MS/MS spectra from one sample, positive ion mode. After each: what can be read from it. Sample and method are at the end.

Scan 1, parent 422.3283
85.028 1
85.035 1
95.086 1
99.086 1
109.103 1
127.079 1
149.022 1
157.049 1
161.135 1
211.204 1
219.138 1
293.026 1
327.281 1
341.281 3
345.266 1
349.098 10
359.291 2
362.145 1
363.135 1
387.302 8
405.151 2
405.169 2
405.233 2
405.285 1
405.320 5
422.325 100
By mass alone: 95.086 C7H11+, 85.028 C4H5O2+. Elutes at 1.1 min.

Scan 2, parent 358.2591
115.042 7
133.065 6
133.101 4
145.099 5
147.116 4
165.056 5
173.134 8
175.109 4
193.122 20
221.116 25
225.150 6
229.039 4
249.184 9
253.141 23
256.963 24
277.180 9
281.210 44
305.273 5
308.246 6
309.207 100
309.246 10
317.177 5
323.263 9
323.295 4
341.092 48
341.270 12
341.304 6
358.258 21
Tentative composition C19H36NO5+. (p = 0.54). Elutes at 1.4 min.
Peak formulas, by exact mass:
  358.258: C19H36NO5+ (precursor)
  309.207: C18H29O4+
  281.210: C17H29O3+
  277.180: C17H25O3+
  249.184: C16H25O2+
  225.150: C13H21O3+
  193.122: C12H17O2+
  147.116: C11H15+
  133.065: C9H9O+

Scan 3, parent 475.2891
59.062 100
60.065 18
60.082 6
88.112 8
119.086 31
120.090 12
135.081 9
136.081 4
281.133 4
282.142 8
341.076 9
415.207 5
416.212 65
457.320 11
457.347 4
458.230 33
By mass alone: 135.081 C9H11O+, 119.086 C9H11+, 88.112 C5H14N+. Elutes at 0.8 min.

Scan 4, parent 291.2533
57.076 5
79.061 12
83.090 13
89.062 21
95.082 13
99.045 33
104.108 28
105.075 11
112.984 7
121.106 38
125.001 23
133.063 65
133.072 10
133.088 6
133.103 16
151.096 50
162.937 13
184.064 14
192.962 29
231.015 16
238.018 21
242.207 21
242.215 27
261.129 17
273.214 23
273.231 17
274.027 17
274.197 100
Unknown. Elutes at 1.3 min.

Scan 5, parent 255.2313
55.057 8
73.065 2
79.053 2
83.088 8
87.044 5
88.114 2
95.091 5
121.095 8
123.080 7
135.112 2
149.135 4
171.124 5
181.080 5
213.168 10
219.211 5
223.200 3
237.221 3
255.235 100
Mass differences fit H2O to 237.221, 2 H2O to 219.211. By mass alone: 87.044 C4H7O2+. Elutes at 1.5 min.

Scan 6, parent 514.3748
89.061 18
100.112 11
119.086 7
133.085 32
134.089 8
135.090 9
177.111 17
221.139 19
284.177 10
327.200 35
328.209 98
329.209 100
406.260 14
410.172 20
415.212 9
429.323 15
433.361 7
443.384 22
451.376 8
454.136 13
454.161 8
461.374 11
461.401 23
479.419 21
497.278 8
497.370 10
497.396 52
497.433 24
By mass alone: 119.086 C9H11+, 100.112 C6H14N+, 89.061 C4H9O2+. Commonly read as 89.061 (polyethylene glycol unit), though other structures fit. Elutes at 1.6 min.

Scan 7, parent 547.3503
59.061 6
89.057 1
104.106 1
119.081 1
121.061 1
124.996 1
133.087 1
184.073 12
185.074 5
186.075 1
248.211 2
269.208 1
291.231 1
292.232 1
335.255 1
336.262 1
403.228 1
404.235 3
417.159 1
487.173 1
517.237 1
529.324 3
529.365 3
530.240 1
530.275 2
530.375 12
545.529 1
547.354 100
By mass alone: 104.106 C5H14NO+, 59.061 C2H7N2+. Elutes at 1.4 min.

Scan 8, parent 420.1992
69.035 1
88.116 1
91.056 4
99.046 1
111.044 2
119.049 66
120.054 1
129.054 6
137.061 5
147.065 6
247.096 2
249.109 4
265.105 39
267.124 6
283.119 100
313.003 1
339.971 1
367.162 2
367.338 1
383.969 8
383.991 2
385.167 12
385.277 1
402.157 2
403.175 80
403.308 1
Tentative formulas, best first: C22H30NO7+, score 0.22. Elutes at 0.6 min.

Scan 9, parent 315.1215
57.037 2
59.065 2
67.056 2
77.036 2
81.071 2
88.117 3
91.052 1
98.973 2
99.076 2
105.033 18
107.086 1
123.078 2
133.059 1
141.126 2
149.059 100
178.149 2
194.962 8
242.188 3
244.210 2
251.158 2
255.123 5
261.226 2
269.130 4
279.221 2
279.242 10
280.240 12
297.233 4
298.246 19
Tentative formulas, best first: C18H19O5+, score 0.24. Elutes at 0.8 min.

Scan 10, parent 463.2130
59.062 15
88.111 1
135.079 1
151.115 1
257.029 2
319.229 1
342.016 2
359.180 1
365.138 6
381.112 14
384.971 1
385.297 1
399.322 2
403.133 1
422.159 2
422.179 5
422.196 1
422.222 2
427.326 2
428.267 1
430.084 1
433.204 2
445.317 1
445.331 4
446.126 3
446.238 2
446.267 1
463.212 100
Mass differences fit CH2O to 433.204. By mass alone: 88.111 C5H14N+. Elutes at 0.9 min.

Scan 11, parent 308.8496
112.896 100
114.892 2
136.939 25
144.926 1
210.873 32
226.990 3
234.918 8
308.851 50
Likely inorganic or metal-containing ion. (p = 0.80). Elutes at 0.5 min.

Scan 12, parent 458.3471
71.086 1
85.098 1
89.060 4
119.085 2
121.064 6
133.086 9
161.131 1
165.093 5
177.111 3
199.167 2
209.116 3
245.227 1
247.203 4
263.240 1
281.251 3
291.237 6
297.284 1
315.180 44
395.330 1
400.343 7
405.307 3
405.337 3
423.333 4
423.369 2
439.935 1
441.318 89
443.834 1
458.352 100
Tentative formulas, best first: C25H48NO6+, score 0.88. If right, neutral C25H44O6, [M+NH4]+. If C25H48NO6+: assigned ions: 441.318 C25H45O6+, 400.343 C23H46NO4+, 315.180 C16H27O6+, 121.064 C8H9O+. Mass differences fit NH3 to 441.318. Elutes at 1.5 min.

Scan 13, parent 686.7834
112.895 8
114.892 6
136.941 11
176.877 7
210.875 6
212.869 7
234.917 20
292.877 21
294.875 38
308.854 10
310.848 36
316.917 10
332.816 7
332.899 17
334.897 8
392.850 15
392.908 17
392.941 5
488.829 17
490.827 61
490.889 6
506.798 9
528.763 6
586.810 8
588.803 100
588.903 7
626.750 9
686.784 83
Likely inorganic or metal-containing ion. (p = 0.80). Elutes at 0.4 min.

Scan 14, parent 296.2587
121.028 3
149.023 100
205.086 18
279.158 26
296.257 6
Tentative composition C18H34NO2+. This ion alone may not settle the call. Much of the strong signal is not assigned to this ion. Elutes at 1.5 min.

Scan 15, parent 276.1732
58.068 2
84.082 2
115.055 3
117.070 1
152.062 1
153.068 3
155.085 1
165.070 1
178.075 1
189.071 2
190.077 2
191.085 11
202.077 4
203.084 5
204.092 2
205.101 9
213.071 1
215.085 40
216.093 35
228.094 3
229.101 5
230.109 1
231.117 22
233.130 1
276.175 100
Ion formula C20H22N+; adduct and structure open. Likely class: Dibenzocycloheptenes. (p = 1.00). Elutes at 0.8 min.
Peak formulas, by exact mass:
  276.175: C20H22N+ (precursor)
  231.117: C18H15+
  216.093: C17H12+•
  205.101: C16H13+
  203.084: C16H11+
  191.085: C15H11+
  189.071: C15H9+
  115.055: C9H7+

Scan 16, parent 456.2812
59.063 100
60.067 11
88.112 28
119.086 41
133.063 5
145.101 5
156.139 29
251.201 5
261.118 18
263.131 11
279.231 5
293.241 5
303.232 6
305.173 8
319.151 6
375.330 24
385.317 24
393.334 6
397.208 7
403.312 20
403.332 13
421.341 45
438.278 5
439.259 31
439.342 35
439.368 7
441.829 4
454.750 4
By mass alone: 156.139 C9H18NO+, 119.086 C9H11+, 88.112 C5H14N+. Elutes at 0.9 min.

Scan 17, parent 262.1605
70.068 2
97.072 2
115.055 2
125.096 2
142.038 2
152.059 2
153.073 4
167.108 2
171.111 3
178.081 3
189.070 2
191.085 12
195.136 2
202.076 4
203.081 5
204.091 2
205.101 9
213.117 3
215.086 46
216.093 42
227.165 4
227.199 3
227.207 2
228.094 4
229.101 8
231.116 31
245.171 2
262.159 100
Tentative formulas, best first: C19H20N+, score 0.38. By mass alone: 115.055 C9H7+. Elutes at 0.5 min.

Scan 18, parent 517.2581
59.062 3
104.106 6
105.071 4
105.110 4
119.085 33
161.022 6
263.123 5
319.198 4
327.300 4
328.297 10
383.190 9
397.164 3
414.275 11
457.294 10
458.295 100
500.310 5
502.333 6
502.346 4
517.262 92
By mass alone: 119.085 C9H11+, 104.106 C5H14NO+. Elutes at 1.9 min.

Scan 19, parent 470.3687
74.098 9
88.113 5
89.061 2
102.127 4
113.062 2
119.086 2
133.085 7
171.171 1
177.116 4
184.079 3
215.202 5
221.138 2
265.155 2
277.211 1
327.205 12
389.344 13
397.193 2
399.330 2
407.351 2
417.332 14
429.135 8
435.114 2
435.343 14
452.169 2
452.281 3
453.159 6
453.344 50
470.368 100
Mass differences fit NH3 to 453.344. By mass alone: 102.127 C6H16N+, 88.113 C5H14N+. Elutes at 0.9 min.

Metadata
Species: Homo sapiens
Study design: Plasma from bariatric weight loss clinic patients with different glycemic status (normoglycemic, pre-diabetic, diabetic) and with or without neuropathy was profiled by untargeted metabolomics. The design allows comparing glycemic groups and neuropathy status.
Sample: neuropathy: present; clinical group: diabetic; method: reversed-phase LC-MS positive mode QTOF; material: plasma
Dataset: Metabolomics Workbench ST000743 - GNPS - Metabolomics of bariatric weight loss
Tags: Metabolomics Workbench, ST000743, MS analysis
